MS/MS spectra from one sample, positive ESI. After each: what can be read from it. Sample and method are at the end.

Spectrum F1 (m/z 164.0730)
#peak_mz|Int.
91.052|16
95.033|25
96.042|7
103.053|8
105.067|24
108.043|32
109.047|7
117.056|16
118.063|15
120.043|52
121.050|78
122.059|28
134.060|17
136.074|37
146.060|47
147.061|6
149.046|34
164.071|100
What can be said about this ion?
Fragment formulas: 146.060 C9H8NO+, 120.043 C7H6NO+. Ion C9H10NO2+, likely [M+H]+ of C9H9NO2; structure open. Confidence 0.93. Retention time: 1.7 min.
Ranked candidates for C9H9NO2 [M+H]+: 3,4-dihydro-2H-quinolizine-1,6-dione, O=C1CCCn2c1cccc2=O: 18%; 3-hydroxy-5-methyl-5,6-dihydrocyclopenta[b]pyridin-7-one, CC1CC(=O)c2ncc(O)cc21: 14%; none of these: 68%

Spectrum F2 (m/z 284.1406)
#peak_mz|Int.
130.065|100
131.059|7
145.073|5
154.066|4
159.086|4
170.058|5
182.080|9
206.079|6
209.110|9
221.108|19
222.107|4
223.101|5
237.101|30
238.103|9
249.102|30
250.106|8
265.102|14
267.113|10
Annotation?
Main product ions: 267.113 C16H15N2O2+, 249.102 C16H13N2O+, 237.101 C15H13N2O+, 221.108 C15H13N2+, 209.110 C14H13N2+, 130.065 C9H8N+. Tentatively cyclo(L-Trp-L-Pro), O=C1NC(Cc2c[nH]c3ccccc23)C(=O)N2CCCC12 or a related isomer (C16H17N3O2, [M+H]+). Confidence 0.56. Retention time: 1.8 min.
Ranked candidates for C16H17N3O2 [M+H]+: cyclo(L-Trp-L-Pro), O=C1NC(Cc2c[nH]c3ccccc23)C(=O)N2CCCC12: 56%; none of these: 44%

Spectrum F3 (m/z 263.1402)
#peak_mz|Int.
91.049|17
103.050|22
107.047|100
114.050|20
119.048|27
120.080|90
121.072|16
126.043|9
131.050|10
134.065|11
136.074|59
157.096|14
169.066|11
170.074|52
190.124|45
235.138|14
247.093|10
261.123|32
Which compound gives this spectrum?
Main product ions: 190.124 C12H16NO+, 136.074 C8H10NO+, 120.080 C8H10N+, 119.048 C8H7O+. Ion formula probably C14H19N2O3+. Confidence 0.55. Retention time: 1.8 min.

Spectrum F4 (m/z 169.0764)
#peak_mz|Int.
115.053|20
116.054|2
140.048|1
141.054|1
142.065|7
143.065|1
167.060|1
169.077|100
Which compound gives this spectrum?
Fragments: 142.065 C10H8N+, 115.053 C9H7+. Tentatively Norharman, c1ccc2c(c1)[nH]c1cnccc12 (C11H8N2, [M+H]+). Confidence 0.53. Retention time: 1.8 min.
Ranked candidates for C11H8N2 [M+H]+: Norharman, c1ccc2c(c1)[nH]c1cnccc12: 53%; 5-Carboline, c1ccc2c(c1)[nH]c1ccncc12: 4%; none of these: 43%

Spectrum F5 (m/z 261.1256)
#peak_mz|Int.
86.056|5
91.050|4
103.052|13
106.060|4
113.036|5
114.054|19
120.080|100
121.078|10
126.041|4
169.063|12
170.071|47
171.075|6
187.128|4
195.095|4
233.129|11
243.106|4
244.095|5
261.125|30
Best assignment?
Fragment formulas: 169.063 C12H9O+, 120.080 C8H10N+, 114.054 C5H8NO2+, 103.052 C8H7+. Likely cyclo(Phe-4-Hyp), O=C1C(Cc2ccccc2)N=C(O)C2CC(O)CN12 (C14H16N2O3, [M+H]+). Confidence 0.76. Retention time: 1.8 min.
Ranked candidates for C14H16N2O3 [M+H]+: cyclo(Phe-4-Hyp), O=C1C(Cc2ccccc2)N=C(O)C2CC(O)CN12: 76%; cyclo(-L-Phe-D-6-Hyp), O=C1C(Cc2ccccc2)N=C(O)C2(O)CCCN12: 5%; none of these: 19%

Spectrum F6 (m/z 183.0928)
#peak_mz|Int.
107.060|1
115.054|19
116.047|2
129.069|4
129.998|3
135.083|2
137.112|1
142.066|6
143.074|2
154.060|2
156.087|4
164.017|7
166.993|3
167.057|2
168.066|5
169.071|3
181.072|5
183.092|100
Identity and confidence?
Tentatively Harman, Cc1nccc2c1[nH]c1ccccc12 (C12H10N2, [M+H]+). Retention time: 2.1 min.

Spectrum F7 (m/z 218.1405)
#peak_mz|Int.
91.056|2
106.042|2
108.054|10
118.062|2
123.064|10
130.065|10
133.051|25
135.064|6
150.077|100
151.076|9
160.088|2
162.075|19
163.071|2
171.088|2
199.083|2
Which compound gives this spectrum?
Ion C11H16N5+, likely [M+H]+ of C11H15N5; structure open. This scan alone may not settle the call. Confidence 0.90. Retention time: 2.1 min.
Ranked candidates for C11H15N5 [M+H]+: CC(C)=CCNc1ncnc2c1cnn2C: 24%; 9-methyl-N-(3-methylbut-2-enyl)purin-6-amine, CC(C)=CCNc1ncnc2c1ncn2C: 20%; 7-methyl-N-(3-methylbut-2-enyl)purin-6-amine, CC(C)=CCNc1ncnc2ncn(C)c12: 4%; none of these: 52%

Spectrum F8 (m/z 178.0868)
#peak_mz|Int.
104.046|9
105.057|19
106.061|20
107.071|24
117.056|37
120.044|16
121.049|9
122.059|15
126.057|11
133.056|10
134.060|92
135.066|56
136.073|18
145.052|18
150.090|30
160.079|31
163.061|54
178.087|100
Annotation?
Peaks explained: 150.090 C9H12NO+, 134.060 C8H8NO+, 120.044 C7H6NO+. Ion C10H12NO2+, likely [M+H]+ of C10H11NO2; structure open. Confidence 0.79. Retention time: 2.2 min.

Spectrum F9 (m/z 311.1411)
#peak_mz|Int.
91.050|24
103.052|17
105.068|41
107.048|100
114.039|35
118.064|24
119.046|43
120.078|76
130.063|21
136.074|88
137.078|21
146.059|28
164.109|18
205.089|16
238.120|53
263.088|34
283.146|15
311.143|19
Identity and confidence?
Likely cyclo(L-Tyr-Phe), O=C1NC(Cc2ccc(O)cc2)C(=O)NC1Cc1ccccc1 or a close isomer (C18H18N2O3, [M+H]+). Confidence 0.71. Retention time: 2.4 min.
Ranked candidates for C18H18N2O3 [M+H]+: cyclo(L-Tyr-Phe), O=C1NC(Cc2ccc(O)cc2)C(=O)NC1Cc1ccccc1: 71%; none of these: 29%

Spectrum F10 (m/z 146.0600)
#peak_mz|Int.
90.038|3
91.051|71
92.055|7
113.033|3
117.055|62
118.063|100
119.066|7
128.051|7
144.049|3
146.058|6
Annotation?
Ion formula C9H8NO+; adduct and structure open. Much of the strong signal is not assigned to this ion. Retention time: 2.4 min.

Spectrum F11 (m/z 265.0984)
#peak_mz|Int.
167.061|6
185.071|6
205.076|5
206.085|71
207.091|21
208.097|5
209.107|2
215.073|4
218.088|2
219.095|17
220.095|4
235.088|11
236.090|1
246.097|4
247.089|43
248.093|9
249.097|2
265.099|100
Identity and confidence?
Main product ions: 247.089 C16H11N2O+, 235.088 C15H11N2O+, 185.071 C11H9N2O+, 167.061 C11H7N2+. Likely Perlolyrine, OCc1ccc(-c2nccc3c2[nH]c2ccccc23)o1 (C16H12N2O2, [M+H]+). Confidence 0.73. Retention time: 2.5 min.
Ranked candidates for C16H12N2O2 [M+H]+: Perlolyrine, OCc1ccc(-c2nccc3c2[nH]c2ccccc23)o1: 73%; none of these: 27%

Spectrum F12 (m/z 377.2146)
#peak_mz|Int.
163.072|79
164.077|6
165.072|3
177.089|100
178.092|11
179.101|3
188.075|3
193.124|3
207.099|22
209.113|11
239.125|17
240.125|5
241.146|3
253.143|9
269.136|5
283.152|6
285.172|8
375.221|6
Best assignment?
Peaks explained: 283.152 C11H19N6O3+, 209.113 C7H17N2O5+. Likely COCN(CO)c1nc(N(COC)COC)nc(N(COC)COC)n1 (C14H28N6O6, [M+H]+). Confidence 0.84. Retention time: 2.7 min.
Ranked candidates for C14H28N6O6 [M+H]+: COCN(CO)c1nc(N(COC)COC)nc(N(COC)COC)n1: 84%; COCN(COC)c1nc(N(COC)COC)nc(N(COC)OC)n1: 3%; none of these: 13%

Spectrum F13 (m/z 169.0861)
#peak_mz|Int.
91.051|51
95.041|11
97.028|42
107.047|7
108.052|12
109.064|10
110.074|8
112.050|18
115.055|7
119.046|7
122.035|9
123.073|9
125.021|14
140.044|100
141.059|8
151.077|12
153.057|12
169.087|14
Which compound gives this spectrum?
Ion formula probably C9H13O3+. Much of the strong signal is not assigned to this ion. Retention time: 3.0 min.

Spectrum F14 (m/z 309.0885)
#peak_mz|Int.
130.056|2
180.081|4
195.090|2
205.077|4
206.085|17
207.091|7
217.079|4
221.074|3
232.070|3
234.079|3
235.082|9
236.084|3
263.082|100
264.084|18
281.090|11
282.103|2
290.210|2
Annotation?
Fragment formulas: 281.090 C16H13N2O3+, 263.082 C16H11N2O2+. Likely Flazin, O=C(O)c1cc2c([nH]c3ccccc32)c(-c2ccc(CO)o2)n1 (C17H12N2O4, [M+H]+). Confidence 0.79. Retention time: 3.1 min.
Ranked candidates for C17H12N2O4 [M+H]+: Flazin, O=C(O)c1cc2c([nH]c3ccccc32)c(-c2ccc(CO)o2)n1: 79%; none of these: 21%

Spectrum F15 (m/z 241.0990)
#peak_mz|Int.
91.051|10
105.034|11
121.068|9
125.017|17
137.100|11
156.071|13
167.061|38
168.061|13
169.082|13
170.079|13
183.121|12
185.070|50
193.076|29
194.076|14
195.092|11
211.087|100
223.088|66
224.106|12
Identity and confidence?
Assigned ions: 223.088 C14H11N2O+, 211.087 C13H11N2O+, 185.070 C11H9N2O+. Ion formula probably C14H13N2O2+. Confidence 0.66. Retention time: 3.2 min.
Ranked candidates for C14H12N2O2 [M+H]+: CCOC(=O)c1cc2c(cn1)[nH]c1ccccc12: 17%; none of these: 83%

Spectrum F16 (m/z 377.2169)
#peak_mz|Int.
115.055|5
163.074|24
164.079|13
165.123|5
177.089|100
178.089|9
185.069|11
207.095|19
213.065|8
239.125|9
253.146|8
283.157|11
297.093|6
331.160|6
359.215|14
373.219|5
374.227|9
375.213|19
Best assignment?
Main product ions: 331.160 C13H23N4O6+, 239.125 C8H19N2O6+, 165.123 C6H17N2O3+, 115.055 C9H7+. Likely COCN(CO)c1nc(N(COC)COC)nc(N(COC)COC)n1 (C14H28N6O6, [M+H]+). Confidence 0.85. Retention time: 3.3 min.
Ranked candidates for C14H28N6O6 [M+H]+: COCN(CO)c1nc(N(COC)COC)nc(N(COC)COC)n1: 85%; none of these: 15%

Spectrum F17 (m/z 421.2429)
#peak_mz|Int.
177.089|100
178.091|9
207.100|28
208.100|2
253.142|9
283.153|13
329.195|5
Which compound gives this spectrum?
Likely COCOCN(COC)c1nc(N(COC)COC)nc(N(COC)COC)n1 (C16H32N6O7, [M+H]+). Confidence 0.75. Retention time: 3.4 min.
Ranked candidates for C16H32N6O7 [M+H]+: COCOCN(COC)c1nc(N(COC)COC)nc(N(COC)COC)n1: 75%; none of these: 25%

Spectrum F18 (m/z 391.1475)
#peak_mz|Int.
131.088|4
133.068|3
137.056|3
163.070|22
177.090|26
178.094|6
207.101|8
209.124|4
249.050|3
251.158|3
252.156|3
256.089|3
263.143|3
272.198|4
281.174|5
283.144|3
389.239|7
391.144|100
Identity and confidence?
Ion formula probably C24H20N2NaO2+. Another ion of the same compound would help confirm this. Retention time: 3.9 min.

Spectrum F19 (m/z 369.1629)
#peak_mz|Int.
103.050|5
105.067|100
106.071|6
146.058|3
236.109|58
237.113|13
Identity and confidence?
Assigned ions: 236.109 C16H14NO+, 105.067 C3H9N2O2+, 103.050 C3H7N2O2+. Ion formula probably C24H21N2O2+. Confidence 0.54. Retention time: 4.0 min.
Ranked candidates for C24H20N2O2 [M+H]+: O=C1c2ccccc2CN1Cc1cccc(CN2Cc3ccccc3C2=O)c1: 33%; none of these: 67%

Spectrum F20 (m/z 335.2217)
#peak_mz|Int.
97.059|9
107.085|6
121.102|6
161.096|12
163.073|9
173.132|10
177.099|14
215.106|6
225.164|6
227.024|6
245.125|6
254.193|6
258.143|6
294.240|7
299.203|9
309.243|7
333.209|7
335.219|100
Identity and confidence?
Assigned ions: 173.132 C13H17+, 161.096 C11H13O+. Ion formula probably C20H31O4+. Retention time: 4.7 min.

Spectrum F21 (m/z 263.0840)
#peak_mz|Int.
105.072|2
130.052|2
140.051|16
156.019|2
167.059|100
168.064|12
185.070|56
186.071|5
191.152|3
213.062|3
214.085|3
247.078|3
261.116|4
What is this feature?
Assigned ions: 167.059 C11H7N2+, 140.051 C10H6N+. Tentatively furan-2-yl(9H-pyrido[3,4-b]indol-1-yl)methanone, O=C(c1ccco1)c1nccc2c1[nH]c1ccccc12 (C16H10N2O2, [M+H]+). Confidence 0.66. Retention time: 4.8 min.
Ranked candidates for C16H10N2O2 [M+H]+: furan-2-yl(9H-pyrido[3,4-b]indol-1-yl)methanone, O=C(c1ccco1)c1nccc2c1[nH]c1ccccc12: 66%; furan-2-yl(pyrrolo[1,2-a]quinoxalin-4-yl)methanone, O=C(c1ccco1)c1nc2ccccc2n2cccc12: 3%; none of these: 31%

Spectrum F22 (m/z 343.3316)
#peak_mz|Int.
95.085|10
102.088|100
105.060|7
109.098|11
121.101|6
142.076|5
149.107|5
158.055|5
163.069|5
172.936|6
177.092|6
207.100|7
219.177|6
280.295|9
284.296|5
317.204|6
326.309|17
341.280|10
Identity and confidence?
Fragment formulas: 284.296 C18H38NO+, 121.101 C9H13+, 95.085 C7H11+. Ion formula probably C20H43N2O2+. Much of the strong signal is not assigned to this ion. Retention time: 4.9 min.

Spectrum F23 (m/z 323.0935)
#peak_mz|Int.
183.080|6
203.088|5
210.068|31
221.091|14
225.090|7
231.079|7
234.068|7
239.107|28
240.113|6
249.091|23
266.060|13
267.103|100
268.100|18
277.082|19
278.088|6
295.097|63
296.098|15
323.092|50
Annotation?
Fragment formulas: 295.097 C18H15O4+, 267.103 C17H15O3+, 239.107 C16H15O2+. Ion formula probably C19H15O5+. Confidence 0.73. Retention time: 5.1 min.

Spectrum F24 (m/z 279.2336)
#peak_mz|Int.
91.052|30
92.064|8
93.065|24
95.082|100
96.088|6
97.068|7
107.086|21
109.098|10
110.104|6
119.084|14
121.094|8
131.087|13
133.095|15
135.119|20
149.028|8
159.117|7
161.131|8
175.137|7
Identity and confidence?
Fragment formulas: 161.131 C12H17+, 131.087 C10H11+, 119.084 C9H11+, 107.086 C8H11+. Ion formula probably C18H31O2+. Much of the strong signal is not assigned to this ion. Retention time: 5.3 min.

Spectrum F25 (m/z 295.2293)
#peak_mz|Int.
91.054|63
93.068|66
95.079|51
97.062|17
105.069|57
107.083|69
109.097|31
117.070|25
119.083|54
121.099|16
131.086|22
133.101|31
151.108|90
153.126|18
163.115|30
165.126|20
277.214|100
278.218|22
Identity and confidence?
Assigned ions: 277.214 C18H29O2+, 105.069 C8H9+, 91.054 C7H7+. Ion formula C18H31O3+; adduct and structure open. Much of the strong signal is not assigned to this ion. Retention time: 5.5 min.

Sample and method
Sample origin: Actinomycetes
MS platform: micrOTOF II
Study design: Marine actinomycete mono- and co-cultures were profiled by mass spectrometry to study microbial interactions and antibiotic production. Replicate cultures and blanks were run.
Method: micrOTOF II
Project: Marine Actino coculture replicates
Accession: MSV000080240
